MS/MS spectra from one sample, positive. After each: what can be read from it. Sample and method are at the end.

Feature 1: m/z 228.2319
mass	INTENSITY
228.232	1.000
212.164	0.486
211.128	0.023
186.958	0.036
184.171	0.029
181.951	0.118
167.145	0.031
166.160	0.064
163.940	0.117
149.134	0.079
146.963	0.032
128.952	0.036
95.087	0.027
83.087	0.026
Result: Best ion formula, uncertain: C14H30NO+. This scan alone may not settle the call. tR 205 s.

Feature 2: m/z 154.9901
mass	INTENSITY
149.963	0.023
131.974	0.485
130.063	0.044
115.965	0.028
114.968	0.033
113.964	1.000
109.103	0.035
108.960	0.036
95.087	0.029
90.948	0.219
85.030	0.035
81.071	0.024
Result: Reads as inorganic or metal-containing ion. Estimated probability 0.80. tR 203 s.

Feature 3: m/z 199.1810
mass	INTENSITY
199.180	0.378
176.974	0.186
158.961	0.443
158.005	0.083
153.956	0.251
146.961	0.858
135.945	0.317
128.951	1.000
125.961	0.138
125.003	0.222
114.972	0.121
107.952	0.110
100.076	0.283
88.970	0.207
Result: Best ion formula, uncertain: C11H23N2O+. This ion alone may not settle the call. Some main peaks are unassigned, so the spectrum may be mixed. tR 204 s.

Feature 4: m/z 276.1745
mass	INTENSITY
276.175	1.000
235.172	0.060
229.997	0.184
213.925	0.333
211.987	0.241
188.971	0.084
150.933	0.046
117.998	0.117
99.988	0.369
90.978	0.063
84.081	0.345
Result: Best ion formula, uncertain: C20H22N+. This ion alone may not settle the call. tR 208 s.

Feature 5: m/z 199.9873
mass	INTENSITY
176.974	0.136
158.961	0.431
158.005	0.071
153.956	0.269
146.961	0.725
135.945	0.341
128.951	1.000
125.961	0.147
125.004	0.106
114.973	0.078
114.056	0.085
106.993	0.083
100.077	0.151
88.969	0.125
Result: Reads as inorganic or metal-containing ion. Estimated probability 0.80. tR 205 s.

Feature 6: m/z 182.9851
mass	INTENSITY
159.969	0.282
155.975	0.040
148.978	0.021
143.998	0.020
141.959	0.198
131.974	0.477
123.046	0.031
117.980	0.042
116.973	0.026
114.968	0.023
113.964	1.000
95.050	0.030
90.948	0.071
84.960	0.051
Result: Reads as inorganic or metal-containing ion. Estimated probability 0.80. tR 203 s.

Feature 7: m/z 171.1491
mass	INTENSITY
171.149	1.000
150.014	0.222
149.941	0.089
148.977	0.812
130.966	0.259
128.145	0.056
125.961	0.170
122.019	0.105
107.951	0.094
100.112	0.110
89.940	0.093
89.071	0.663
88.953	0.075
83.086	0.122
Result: Ion formula C9H19N2O+; adduct and structure open. This scan alone may not settle the call. tR 202 s.

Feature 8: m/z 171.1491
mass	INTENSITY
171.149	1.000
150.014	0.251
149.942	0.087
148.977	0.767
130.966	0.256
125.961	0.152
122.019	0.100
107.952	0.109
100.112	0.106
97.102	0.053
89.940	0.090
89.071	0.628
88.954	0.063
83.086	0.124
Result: Ion formula C9H19N2O+; adduct and structure open. This scan alone may not settle the call. tR 207 s.

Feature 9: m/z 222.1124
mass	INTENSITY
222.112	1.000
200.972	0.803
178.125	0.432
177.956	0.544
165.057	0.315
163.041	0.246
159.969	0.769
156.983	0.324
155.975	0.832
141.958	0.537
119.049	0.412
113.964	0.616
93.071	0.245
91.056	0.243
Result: Ion formula C12H16NO3+; adduct and structure open. This scan alone may not settle the call. Some main peaks are unassigned, so the spectrum may be mixed. tR 200 s.

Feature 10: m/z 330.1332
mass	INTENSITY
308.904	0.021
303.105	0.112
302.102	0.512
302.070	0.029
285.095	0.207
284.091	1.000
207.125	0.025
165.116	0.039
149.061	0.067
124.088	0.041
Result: Ion formula C18H20NO5+; adduct and structure open. tR 207 s.

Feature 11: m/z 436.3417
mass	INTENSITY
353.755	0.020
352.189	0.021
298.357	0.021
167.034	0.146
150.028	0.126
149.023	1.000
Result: Likely formula C26H42O4 ([M+NH4]+, ion C26H46NO4+). Estimated probability 0.84. tR 206 s.
Peaks: 149.023 = C8H5O3+; 167.034 = C8H7O4+
Possible structures for C26H42O4 [M+NH4]+ (probability): 10% Dinonyl phthalate, CCCCCCCCCOC(=O)c1ccccc1C(=O)OCCCCCCCCC; 3% dinonan-2-yl benzene-1,3-dicarboxylate, CCCCCCCC(C)OC(=O)c1cccc(C(=O)OC(C)CCCCCCC)c1; 3% Di(2,6-dimethyl-4-heptyl) phthalate, CC(C)CC(CC(C)C)OC(=O)c1ccccc1C(=O)OC(CC(C)C)CC(C)C; 84% none of these

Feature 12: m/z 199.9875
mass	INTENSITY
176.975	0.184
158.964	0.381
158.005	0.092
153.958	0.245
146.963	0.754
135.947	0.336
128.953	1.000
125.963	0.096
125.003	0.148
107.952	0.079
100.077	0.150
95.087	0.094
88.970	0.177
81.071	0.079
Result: Reads as inorganic or metal-containing ion. Estimated probability 0.80. tR 200 s.

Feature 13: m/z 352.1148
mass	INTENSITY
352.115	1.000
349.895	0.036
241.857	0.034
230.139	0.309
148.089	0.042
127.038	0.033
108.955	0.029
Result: Ion formula C18H19NNaO5+; adduct and structure open. This ion alone may not settle the call. tR 209 s.

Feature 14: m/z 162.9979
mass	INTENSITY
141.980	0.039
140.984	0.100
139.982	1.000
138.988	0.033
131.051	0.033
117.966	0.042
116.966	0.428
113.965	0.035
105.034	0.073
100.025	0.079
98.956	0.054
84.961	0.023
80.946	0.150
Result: Reads as inorganic or metal-containing ion. Estimated probability 0.80. tR 203 s.

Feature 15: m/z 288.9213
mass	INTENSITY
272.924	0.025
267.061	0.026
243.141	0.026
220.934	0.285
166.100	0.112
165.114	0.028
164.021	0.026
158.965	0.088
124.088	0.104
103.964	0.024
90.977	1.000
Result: Reads as inorganic or metal-containing ion. Estimated probability 0.80. tR 205 s.

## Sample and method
Mass spectrometer: Orbitrap (Q-Exactive)
Preparation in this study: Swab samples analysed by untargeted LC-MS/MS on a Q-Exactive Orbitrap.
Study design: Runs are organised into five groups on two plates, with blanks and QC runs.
Run type: pooled QC
